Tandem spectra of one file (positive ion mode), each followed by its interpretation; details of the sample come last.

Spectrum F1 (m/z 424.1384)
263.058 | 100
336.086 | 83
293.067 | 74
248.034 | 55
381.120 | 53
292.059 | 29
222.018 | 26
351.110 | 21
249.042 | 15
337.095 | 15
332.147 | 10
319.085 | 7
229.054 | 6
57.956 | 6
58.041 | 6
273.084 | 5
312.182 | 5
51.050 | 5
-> Formula candidates: C23H22NO7+, score 0.87. If C23H22NO7+: peaks explained: 336.086 C19H14NO5+, 292.059 C17H10NO4+. Observed at 4.9 min.

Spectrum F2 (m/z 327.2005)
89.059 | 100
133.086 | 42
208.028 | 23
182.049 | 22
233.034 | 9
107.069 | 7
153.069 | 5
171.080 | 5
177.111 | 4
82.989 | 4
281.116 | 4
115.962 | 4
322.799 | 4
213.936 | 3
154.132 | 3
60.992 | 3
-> Likely heptaethylene glycol, OCCOCCOCCOCCOCCOCCOCCO (C14H30O8, [M+H]+). Class: Organooxygen compounds. Observed at 5.0 min.
Possible structures for C14H30O8 [M+H]+ (probability): heptaethylene glycol, OCCOCCOCCOCCOCCOCCOCCO 0.90; something else 0.10
Fragment ions: 89.059: C4H9O2+ (*CCOCCO); 133.086: C6H13O3+ (*CCOCCOCCO); 153.069: C12H9+ (loss of C2H22O8); 171.080: C12H11O+ (loss of C2H20O7); 177.111: C8H17O4+ (*CCOCCOCCOCCO)

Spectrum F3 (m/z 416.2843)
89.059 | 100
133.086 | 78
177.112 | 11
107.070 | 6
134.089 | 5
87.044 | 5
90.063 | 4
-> Likely formula C18H38O9 ([M+NH4]+, ion C18H42NO9+). Class: Organooxygen compounds. Observed at 5.1 min.
Possible structures for C18H38O9 [M+NH4]+ (probability): 3,6,9,12,15,18,21,24-octaoxahexacosan-1-ol, CCOCCOCCOCCOCCOCCOCCOCCOCCO 0.41; something else 0.59
Fragment ions: 87.044: C4H7O2+; 89.059: C4H9O2+; 107.070: C4H11O3+; 133.086: C6H13O3+; 177.112: C8H17O4+

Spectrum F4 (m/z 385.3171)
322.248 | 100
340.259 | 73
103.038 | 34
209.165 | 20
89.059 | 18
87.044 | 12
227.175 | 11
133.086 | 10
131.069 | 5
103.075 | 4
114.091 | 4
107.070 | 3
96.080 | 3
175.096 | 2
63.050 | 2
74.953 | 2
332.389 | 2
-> Losses from the precursor: C2H7N to 340.259. Fragments with one fitting formula: 133.086 C6H13O3+, 103.038 C4H7O3+, 89.059 C4H9O2+, 87.044 C4H7O2+. Formula candidates: C20H41N4O3+, score 0.29. Observed at 5.2 min.

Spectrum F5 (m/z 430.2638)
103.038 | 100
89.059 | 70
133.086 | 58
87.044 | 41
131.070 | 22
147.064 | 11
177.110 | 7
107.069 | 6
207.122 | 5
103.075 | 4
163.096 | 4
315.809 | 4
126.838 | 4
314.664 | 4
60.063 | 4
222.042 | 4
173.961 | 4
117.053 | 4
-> [M+NH4]+ of C18H36O10; best candidate, uncertain: CCOC(=O)COCCOCCOCCOCCOCCOCCOCCO. Class: Carboxylic acids and derivatives. Observed at 5.3 min.
Possible structures for C18H36O10 [M+NH4]+ (probability): CCOC(=O)COCCOCCOCCOCCOCCOCCOCCO 0.69; COC(=O)CCOCCOCCOCCOCCOCCOCCOCCO 0.05; something else 0.26
Fragment ions: 87.044: C4H7O2+; 89.059: C4H9O2+; 103.038: C4H7O3+; 103.075: C5H11O2+; 107.069: C4H11O3+; 131.070: C6H11O3+; 133.086: C6H13O3+; 147.064: C6H11O4+; 163.096: C7H15O4+; 207.122: C9H19O5+

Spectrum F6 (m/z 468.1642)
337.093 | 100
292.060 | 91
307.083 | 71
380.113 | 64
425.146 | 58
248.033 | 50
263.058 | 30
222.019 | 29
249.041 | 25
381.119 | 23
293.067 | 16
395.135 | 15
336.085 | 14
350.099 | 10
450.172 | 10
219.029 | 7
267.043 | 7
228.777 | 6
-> Formula candidates: C17H30N3O10S+, score 0.16. Observed at 5.5 min.

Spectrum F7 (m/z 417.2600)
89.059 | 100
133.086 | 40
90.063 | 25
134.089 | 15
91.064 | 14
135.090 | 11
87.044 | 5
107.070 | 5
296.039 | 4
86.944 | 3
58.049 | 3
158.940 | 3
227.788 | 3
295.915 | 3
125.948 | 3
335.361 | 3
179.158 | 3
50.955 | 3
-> Fragments with one fitting formula: 133.086 C6H13O3+, 107.070 C4H11O3+, 89.059 C4H9O2+, 87.044 C4H7O2+. Observed at 5.6 min.

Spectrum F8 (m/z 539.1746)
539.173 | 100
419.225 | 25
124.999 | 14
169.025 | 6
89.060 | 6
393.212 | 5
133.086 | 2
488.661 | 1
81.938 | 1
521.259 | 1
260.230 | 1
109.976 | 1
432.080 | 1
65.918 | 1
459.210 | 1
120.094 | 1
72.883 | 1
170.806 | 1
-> Fragments with one fitting formula: 133.086 C6H13O3+, 89.060 C4H9O2+. Observed at 5.8 min.

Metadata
Source given for the study: environmental samples
Instrument: Q Exactive
Study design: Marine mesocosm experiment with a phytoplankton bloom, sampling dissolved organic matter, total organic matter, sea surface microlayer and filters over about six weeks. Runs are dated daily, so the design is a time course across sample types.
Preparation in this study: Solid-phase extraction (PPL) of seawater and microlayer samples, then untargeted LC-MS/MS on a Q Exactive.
Sample: extract: solid-phase extraction (PPL); material: sea surface microlayer; setting: seaspray mesocosm
Data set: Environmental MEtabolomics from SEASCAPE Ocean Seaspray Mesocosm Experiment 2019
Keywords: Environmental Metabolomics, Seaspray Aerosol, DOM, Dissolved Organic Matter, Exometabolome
